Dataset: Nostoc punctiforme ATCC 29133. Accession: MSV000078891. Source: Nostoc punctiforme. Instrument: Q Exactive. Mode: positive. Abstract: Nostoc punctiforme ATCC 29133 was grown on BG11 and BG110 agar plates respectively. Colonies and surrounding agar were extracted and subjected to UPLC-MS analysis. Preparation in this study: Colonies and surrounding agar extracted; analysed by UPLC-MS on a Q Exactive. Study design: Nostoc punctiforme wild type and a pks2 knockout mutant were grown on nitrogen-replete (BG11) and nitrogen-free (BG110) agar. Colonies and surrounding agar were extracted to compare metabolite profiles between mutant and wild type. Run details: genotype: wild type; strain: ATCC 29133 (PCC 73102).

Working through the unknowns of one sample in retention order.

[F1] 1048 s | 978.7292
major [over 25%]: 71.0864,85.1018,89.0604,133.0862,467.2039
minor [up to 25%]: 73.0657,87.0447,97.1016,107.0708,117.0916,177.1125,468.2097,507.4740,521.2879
Low-mass fragments fit 133.0862 C6H13O3+, 117.0916 C6H13O2+, 89.0604 C4H9O2+, 87.0447 C4H7O2+, 85.1018 C6H13+, 73.0657 C4H9O+, 71.0864 C5H11+. Commonly read as 133.0862 (polyethylene glycol unit), 89.0604 (polyethylene glycol unit), though other structures fit.

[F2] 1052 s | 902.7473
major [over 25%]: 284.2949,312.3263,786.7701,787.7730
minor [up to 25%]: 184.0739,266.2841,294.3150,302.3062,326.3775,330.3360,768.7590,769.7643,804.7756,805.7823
Unknown.

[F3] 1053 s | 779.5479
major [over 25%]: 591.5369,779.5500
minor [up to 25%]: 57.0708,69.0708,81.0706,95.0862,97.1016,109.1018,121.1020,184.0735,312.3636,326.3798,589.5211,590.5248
Low-mass fragments fit 121.1020 C9H13+, 109.1018 C8H13+, 97.1016 C7H13+, 95.0862 C7H11+, 81.0706 C6H9+, 69.0708 C5H9+, 57.0708 C4H9+.

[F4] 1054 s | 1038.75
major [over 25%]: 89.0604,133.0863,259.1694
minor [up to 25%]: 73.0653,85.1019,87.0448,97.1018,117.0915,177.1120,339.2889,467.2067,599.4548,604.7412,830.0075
Low-mass fragments fit 133.0863 C6H13O3+, 117.0915 C6H13O2+, 97.1018 C7H13+, 89.0604 C4H9O2+, 87.0448 C4H7O2+, 85.1019 C6H13+, 73.0653 C4H9O+. Commonly read as 133.0863 (polyethylene glycol unit), 89.0604 (polyethylene glycol unit), though other structures fit.

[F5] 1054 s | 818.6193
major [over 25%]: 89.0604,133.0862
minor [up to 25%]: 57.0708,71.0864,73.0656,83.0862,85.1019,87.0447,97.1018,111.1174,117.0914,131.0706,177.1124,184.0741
Low-mass fragments fit 133.0862 C6H13O3+, 117.0914 C6H13O2+, 97.1018 C7H13+, 89.0604 C4H9O2+, 87.0447 C4H7O2+, 85.1019 C6H13+, 73.0656 C4H9O+, 71.0864 C5H11+. Commonly read as 133.0862 (polyethylene glycol unit), 89.0604 (polyethylene glycol unit), though other structures fit.

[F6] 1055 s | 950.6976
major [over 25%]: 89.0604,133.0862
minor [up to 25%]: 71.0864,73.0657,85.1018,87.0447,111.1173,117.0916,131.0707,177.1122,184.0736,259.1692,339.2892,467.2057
Low-mass fragments fit 133.0862 C6H13O3+, 131.0707 C6H11O3+, 117.0916 C6H13O2+, 111.1173 C8H15+, 89.0604 C4H9O2+, 87.0447 C4H7O2+, 85.1018 C6H13+, 73.0657 C4H9O+, 71.0864 C5H11+. Commonly read as 133.0862 (polyethylene glycol unit), 89.0604 (polyethylene glycol unit), though other structures fit.

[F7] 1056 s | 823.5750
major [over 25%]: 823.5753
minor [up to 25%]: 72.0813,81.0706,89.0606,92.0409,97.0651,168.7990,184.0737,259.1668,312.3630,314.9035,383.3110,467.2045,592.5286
Low-mass fragments fit 97.0651 C6H9O+, 89.0606 C4H9O2+, 81.0706 C6H9+, 72.0813 C4H10N+.

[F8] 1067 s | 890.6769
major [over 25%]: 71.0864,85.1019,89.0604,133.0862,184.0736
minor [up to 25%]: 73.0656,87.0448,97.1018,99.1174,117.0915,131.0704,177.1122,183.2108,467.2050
Low-mass fragments fit 133.0862 C6H13O3+, 117.0915 C6H13O2+, 99.1174 C7H15+, 97.1018 C7H13+, 89.0604 C4H9O2+, 87.0448 C4H7O2+, 85.1019 C6H13+, 73.0656 C4H9O+, 71.0864 C5H11+. Commonly read as 133.0862 (polyethylene glycol unit), 89.0604 (polyethylene glycol unit), though other structures fit.

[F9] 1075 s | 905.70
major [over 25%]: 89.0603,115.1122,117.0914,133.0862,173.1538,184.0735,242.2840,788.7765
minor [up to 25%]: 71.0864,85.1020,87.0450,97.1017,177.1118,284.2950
Low-mass fragments fit 133.0862 C6H13O3+, 117.0914 C6H13O2+, 115.1122 C7H15O+, 97.1017 C7H13+, 89.0603 C4H9O2+, 87.0450 C4H7O2+, 85.1020 C6H13+, 71.0864 C5H11+. Commonly read as 133.0862 (polyethylene glycol unit), 89.0603 (polyethylene glycol unit), though other structures fit.

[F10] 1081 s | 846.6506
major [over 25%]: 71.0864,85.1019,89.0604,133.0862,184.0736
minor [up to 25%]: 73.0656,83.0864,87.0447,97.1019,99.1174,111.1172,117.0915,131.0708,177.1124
Low-mass fragments fit 133.0862 C6H13O3+, 131.0708 C6H11O3+, 117.0915 C6H13O2+, 111.1172 C8H15+, 99.1174 C7H15+, 97.1019 C7H13+, 89.0604 C4H9O2+, 87.0447 C4H7O2+, 85.1019 C6H13+, 83.0864 C6H11+, 73.0656 C4H9O+, 71.0864 C5H11+. Commonly read as 133.0862 (polyethylene glycol unit), 89.0604 (polyethylene glycol unit), though other structures fit.

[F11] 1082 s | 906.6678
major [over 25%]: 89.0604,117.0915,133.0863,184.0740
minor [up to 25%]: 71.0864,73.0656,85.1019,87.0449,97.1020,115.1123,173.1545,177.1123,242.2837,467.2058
Low-mass fragments fit 173.1545 C10H21O2+, 133.0863 C6H13O3+, 117.0915 C6H13O2+, 115.1123 C7H15O+, 97.1020 C7H13+, 89.0604 C4H9O2+, 87.0449 C4H7O2+, 85.1019 C6H13+, 73.0656 C4H9O+, 71.0864 C5H11+. Commonly read as 133.0863 (polyethylene glycol unit), 89.0604 (polyethylene glycol unit), though other structures fit.

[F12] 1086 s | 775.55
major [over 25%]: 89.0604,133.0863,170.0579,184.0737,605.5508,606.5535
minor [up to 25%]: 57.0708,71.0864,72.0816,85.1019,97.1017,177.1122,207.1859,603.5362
Low-mass fragments fit 133.0863 C6H13O3+, 97.1017 C7H13+, 89.0604 C4H9O2+, 85.1019 C6H13+, 72.0816 C4H10N+, 71.0864 C5H11+. Commonly read as 133.0863 (polyethylene glycol unit), 89.0604 (polyethylene glycol unit), though other structures fit.

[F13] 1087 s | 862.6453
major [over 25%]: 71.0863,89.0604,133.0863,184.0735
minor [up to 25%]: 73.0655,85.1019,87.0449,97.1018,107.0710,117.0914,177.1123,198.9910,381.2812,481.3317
Low-mass fragments fit 133.0863 C6H13O3+, 117.0914 C6H13O2+, 97.1018 C7H13+, 89.0604 C4H9O2+, 87.0449 C4H7O2+, 85.1019 C6H13+, 73.0655 C4H9O+, 71.0863 C5H11+. Commonly read as 133.0863 (polyethylene glycol unit), 89.0604 (polyethylene glycol unit), though other structures fit.

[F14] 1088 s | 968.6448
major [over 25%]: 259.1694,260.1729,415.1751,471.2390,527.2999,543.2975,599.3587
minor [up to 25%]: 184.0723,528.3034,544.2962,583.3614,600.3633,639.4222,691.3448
No confident match or formula.

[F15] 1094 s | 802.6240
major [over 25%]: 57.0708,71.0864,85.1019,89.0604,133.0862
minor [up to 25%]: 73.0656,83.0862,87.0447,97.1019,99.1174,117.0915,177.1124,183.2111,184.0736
Low-mass fragments fit 133.0862 C6H13O3+, 117.0915 C6H13O2+, 99.1174 C7H15+, 97.1019 C7H13+, 89.0604 C4H9O2+, 87.0447 C4H7O2+, 85.1019 C6H13+, 83.0862 C6H11+, 73.0656 C4H9O+, 71.0864 C5H11+. Commonly read as 133.0862 (polyethylene glycol unit), 89.0604 (polyethylene glycol unit), though other structures fit.

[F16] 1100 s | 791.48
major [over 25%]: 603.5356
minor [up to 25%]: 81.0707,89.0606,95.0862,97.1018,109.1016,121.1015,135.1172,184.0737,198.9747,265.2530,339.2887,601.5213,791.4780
Low-mass fragments fit 109.1016 C8H13+, 95.0862 C7H11+, 89.0606 C4H9O2+, 81.0707 C6H9+.

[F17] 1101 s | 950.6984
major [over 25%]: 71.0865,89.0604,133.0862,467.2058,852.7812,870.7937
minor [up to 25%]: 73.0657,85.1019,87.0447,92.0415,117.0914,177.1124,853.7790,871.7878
Low-mass fragments fit 133.0862 C6H13O3+, 117.0914 C6H13O2+, 89.0604 C4H9O2+, 87.0447 C4H7O2+, 85.1019 C6H13+, 73.0657 C4H9O+, 71.0865 C5H11+. Commonly read as 133.0862 (polyethylene glycol unit), 89.0604 (polyethylene glycol unit), though other structures fit.

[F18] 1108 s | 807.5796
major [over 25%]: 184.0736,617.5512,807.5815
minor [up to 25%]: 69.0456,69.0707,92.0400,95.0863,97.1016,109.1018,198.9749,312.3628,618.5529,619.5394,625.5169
Low-mass fragments fit 109.1018 C8H13+, 97.1016 C7H13+, 95.0863 C7H11+, 69.0707 C5H9+, 69.0456 C3H5N2+.

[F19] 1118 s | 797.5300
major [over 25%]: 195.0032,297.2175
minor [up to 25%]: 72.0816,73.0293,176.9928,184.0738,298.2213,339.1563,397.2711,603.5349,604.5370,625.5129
Low-mass fragments fit 73.0293 C3H5O2+, 72.0816 C4H10N+.

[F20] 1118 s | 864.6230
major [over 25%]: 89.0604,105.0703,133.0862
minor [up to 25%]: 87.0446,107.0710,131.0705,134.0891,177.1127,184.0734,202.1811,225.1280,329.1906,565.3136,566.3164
Low-mass fragments fit 133.0862 C6H13O3+, 131.0705 C6H11O3+, 105.0703 C8H9+, 89.0604 C4H9O2+, 87.0446 C4H7O2+. Commonly read as 133.0862 (polyethylene glycol unit), 89.0604 (polyethylene glycol unit), though other structures fit.

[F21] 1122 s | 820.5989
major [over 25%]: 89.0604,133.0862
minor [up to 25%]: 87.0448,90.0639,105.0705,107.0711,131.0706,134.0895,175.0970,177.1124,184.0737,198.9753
Low-mass fragments fit 133.0862 C6H13O3+, 131.0706 C6H11O3+, 105.0705 C8H9+, 89.0604 C4H9O2+, 87.0448 C4H7O2+. Commonly read as 133.0862 (polyethylene glycol unit), 89.0604 (polyethylene glycol unit), though other structures fit.

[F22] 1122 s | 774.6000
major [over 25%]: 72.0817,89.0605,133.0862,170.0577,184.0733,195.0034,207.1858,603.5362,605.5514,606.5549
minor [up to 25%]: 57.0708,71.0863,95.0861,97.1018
Low-mass fragments fit 133.0862 C6H13O3+, 97.1018 C7H13+, 95.0861 C7H11+, 89.0605 C4H9O2+, 72.0817 C4H10N+, 71.0863 C5H11+, 57.0708 C4H9+. Commonly read as 133.0862 (polyethylene glycol unit), 89.0605 (polyethylene glycol unit), though other structures fit.

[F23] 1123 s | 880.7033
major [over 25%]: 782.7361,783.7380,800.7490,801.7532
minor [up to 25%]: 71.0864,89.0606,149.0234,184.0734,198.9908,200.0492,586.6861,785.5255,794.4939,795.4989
Low-mass fragments fit 89.0606 C4H9O2+.

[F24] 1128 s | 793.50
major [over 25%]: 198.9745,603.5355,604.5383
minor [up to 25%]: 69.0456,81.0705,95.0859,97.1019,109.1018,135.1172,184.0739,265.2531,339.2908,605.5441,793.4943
Low-mass fragments fit 135.1172 C10H15+, 109.1018 C8H13+, 97.1019 C7H13+, 95.0859 C7H11+, 81.0705 C6H9+, 69.0456 C3H5N2+.

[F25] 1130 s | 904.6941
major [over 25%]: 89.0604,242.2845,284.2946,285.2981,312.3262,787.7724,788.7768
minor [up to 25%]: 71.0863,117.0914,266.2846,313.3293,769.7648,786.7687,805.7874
Low-mass fragments fit 117.0914 C6H13O2+, 89.0604 C4H9O2+, 71.0863 C5H11+. Commonly read as 89.0604 (polyethylene glycol unit), though other structures fit.

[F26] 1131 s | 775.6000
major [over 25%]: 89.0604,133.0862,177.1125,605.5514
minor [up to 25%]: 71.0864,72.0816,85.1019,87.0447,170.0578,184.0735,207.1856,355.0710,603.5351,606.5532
Ion formula probably C43H85NO8P+. What was isolated is the M+1 isotope of that ion.

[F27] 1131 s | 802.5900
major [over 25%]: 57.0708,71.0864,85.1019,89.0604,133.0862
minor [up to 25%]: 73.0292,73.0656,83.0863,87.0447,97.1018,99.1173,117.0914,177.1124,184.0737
Low-mass fragments fit 133.0862 C6H13O3+, 117.0914 C6H13O2+, 99.1173 C7H15+, 97.1018 C7H13+, 89.0604 C4H9O2+, 87.0447 C4H7O2+, 85.1019 C6H13+, 83.0863 C6H11+, 73.0656 C4H9O+, 73.0292 C3H5O2+, 71.0864 C5H11+. Commonly read as 133.0862 (polyethylene glycol unit), 89.0604 (polyethylene glycol unit), though other structures fit.

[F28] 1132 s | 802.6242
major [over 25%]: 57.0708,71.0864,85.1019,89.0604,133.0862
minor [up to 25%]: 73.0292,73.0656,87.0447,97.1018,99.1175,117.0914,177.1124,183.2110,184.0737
Low-mass fragments fit 133.0862 C6H13O3+, 117.0914 C6H13O2+, 99.1175 C7H15+, 97.1018 C7H13+, 89.0604 C4H9O2+, 87.0447 C4H7O2+, 85.1019 C6H13+, 73.0656 C4H9O+, 73.0292 C3H5O2+, 71.0864 C5H11+. Commonly read as 133.0862 (polyethylene glycol unit), 89.0604 (polyethylene glycol unit), though other structures fit.

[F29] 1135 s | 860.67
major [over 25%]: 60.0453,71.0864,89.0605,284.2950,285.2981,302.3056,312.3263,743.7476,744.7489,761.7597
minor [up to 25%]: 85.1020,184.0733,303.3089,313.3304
Low-mass fragments fit 89.0605 C4H9O2+, 85.1020 C6H13+, 71.0864 C5H11+, 60.0453 C2H6NO+. Commonly read as 89.0605 (polyethylene glycol unit), though other structures fit.
